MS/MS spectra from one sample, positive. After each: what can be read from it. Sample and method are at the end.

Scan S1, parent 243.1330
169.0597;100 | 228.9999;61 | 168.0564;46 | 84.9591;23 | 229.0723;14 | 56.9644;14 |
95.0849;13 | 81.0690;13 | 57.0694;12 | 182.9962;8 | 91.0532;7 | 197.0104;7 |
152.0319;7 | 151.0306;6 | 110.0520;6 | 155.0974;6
Fragments: 169.0597 C7H9N2O3+, 95.0849 C7H11+, 91.0532 C7H7+, 81.0690 C6H9+, 57.0694 C4H9+. Ion formula probably C11H19N2O4+. Some main peaks are unassigned, so the spectrum may be mixed. Elutes at 11.4 min.

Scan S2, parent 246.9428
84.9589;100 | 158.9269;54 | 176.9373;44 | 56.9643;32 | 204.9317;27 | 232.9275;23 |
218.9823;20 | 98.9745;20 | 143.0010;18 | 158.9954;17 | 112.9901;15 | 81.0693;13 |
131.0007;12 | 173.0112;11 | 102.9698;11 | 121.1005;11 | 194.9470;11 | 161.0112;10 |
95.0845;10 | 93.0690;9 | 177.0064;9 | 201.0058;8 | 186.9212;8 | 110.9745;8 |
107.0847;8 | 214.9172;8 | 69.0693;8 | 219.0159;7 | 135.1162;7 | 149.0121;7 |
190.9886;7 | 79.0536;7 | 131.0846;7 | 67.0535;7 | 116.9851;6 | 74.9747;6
Reads as inorganic or metal-containing ion. Elutes at 11.4 min.

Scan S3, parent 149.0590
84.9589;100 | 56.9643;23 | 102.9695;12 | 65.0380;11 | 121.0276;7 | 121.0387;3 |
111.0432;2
Fragments: 121.0276 C7H5O2+, 65.0380 C5H5+. Ion formula probably C9H9O2+. Some main peaks are unassigned, so the spectrum may be mixed. Elutes at 11.4 min.

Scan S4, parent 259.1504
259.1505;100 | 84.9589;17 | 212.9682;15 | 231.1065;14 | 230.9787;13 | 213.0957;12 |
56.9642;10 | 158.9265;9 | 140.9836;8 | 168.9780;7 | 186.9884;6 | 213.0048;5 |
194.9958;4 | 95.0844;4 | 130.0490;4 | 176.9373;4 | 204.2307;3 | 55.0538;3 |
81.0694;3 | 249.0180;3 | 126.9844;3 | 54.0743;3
Small ions: 95.0844 C7H11+, 81.0694 C6H9+, 55.0538 C4H7+. Elutes at 11.4 min.

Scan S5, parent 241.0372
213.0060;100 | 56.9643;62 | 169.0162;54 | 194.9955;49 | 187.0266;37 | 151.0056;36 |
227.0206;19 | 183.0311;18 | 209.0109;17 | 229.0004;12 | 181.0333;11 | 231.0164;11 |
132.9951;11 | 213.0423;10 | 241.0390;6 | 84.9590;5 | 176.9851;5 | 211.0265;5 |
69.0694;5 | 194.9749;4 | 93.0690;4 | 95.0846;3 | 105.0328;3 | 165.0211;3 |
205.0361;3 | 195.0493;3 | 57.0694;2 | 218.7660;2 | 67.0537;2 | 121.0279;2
Reads as metal adduct ion. Elutes at 11.5 min.

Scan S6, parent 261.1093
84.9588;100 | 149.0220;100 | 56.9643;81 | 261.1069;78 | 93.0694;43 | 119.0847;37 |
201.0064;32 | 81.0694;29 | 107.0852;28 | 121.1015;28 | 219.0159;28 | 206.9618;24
Small ions: 119.0847 C9H11+, 107.0852 C8H11+, 93.0694 C7H9+, 81.0694 C6H9+. Elutes at 11.5 min.

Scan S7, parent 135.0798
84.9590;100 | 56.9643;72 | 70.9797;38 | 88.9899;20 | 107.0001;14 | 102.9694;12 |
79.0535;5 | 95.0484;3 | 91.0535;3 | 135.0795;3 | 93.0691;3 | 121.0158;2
Ion formula probably C9H11O+. This ion alone may not settle the call. Some main peaks are unassigned, so the spectrum may be mixed. Elutes at 11.5 min.

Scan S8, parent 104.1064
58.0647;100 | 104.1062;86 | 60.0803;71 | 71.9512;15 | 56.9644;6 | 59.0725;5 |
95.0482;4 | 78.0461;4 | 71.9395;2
Mass differences fit C2H6O to 58.0647. Peaks explained: 60.0803 C3H10N+, 58.0647 C3H8N+. Tentatively Choline, C[N+](C)(C)CCO or a related isomer (C5H14NO, [M]+). Elutes at 11.6 min.
Ranked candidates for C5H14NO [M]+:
- Choline, C[N+](C)(C)CCO: 45%
- something else: 55%

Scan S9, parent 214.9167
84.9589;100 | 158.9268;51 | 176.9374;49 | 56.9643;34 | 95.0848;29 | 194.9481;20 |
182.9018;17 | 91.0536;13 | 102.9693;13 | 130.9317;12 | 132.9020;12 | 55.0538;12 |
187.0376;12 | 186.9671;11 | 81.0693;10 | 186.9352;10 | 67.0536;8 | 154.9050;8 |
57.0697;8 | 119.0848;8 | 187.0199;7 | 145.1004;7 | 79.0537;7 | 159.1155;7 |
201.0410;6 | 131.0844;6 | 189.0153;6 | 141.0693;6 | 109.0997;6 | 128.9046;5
Unassigned. Elutes at 11.6 min.

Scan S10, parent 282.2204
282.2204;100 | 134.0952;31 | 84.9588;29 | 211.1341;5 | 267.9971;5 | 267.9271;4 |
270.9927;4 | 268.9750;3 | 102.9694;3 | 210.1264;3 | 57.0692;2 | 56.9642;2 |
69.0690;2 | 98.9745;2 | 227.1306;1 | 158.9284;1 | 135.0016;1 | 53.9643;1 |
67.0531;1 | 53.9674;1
Peaks explained: 210.1264 C15H16N+, 134.0952 C9H12N+, 57.0692 C4H9+. Composition C20H28N+; not identified further. Elutes at 11.7 min.

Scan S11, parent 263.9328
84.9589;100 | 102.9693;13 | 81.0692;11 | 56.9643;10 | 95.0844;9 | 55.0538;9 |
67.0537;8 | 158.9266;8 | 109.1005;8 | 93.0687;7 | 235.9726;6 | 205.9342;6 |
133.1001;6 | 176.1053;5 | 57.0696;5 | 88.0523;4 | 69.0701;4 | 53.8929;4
Small ions: 55.0538 C4H7+. Elutes at 11.7 min.

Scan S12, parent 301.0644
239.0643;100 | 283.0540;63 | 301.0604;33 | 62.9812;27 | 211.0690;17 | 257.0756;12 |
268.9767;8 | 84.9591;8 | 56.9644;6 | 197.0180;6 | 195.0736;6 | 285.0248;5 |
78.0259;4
Mass differences fit H2O to 283.0540. Formula candidates: C11H13N2O8+ 0.80. The first would be C11H12N2O8 as [M+H]+. If C11H13N2O8+: fragments: 283.0540 C11H11N2O7+, 257.0756 C10H13N2O6+, 239.0643 C10H11N2O5+, 211.0690 C9H11N2O4+. Elutes at 11.7 min.

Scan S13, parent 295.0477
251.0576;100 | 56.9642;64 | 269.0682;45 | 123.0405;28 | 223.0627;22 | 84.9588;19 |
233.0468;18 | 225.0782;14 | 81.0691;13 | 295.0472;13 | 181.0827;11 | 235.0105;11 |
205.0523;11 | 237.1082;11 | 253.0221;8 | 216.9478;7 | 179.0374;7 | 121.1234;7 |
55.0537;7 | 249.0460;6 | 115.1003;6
Mass differences fit CO2 to 251.0576. Small ions: 81.0691 C6H9+, 55.0537 C4H7+. Elutes at 11.7 min.

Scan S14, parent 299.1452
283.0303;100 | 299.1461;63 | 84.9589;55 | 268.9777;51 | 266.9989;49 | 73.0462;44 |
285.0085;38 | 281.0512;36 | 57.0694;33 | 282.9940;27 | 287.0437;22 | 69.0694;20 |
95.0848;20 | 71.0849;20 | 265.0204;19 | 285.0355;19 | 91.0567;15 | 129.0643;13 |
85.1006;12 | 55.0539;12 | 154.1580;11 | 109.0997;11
Small ions: 95.0848 C7H11+, 85.1006 C6H13+, 71.0849 C5H11+, 69.0694 C5H9+, 57.0694 C4H9+, 55.0539 C4H7+. Elutes at 11.8 min.

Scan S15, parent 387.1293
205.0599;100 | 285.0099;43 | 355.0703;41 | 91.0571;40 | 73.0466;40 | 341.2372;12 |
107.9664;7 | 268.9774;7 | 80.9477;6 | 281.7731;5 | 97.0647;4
Reads as siloxane background ion. Elutes at 11.9 min.

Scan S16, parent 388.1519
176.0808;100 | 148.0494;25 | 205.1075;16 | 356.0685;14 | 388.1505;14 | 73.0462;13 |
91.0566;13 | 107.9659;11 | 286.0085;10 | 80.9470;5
Tentatively 4'-hydroxytrazodone, O=c1n(CCCN2CCN(c3ccc(O)c(Cl)c3)CC2)nc2ccccn12 or a related isomer (C19H22ClN5O2, [M+H]+). Likely class: Diazinanes. Elutes at 11.9 min.
Ranked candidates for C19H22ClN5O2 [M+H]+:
- 4'-hydroxytrazodone, O=c1n(CCCN2CCN(c3ccc(O)c(Cl)c3)CC2)nc2ccccn12: 32%
- O=c1n(CCC[N+]2([O-])CCN(c3cccc(Cl)c3)CC2)nc2ccccn12: 4%
- something else: 64%

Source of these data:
Species: Homo sapiens
Instrument: Orbitrap Fusion Lumos
Sample: material: plasma (NIST SRM 1950); method: C18 HSS T3, positive mode; extract: cold ethanol protein precipitation
Title: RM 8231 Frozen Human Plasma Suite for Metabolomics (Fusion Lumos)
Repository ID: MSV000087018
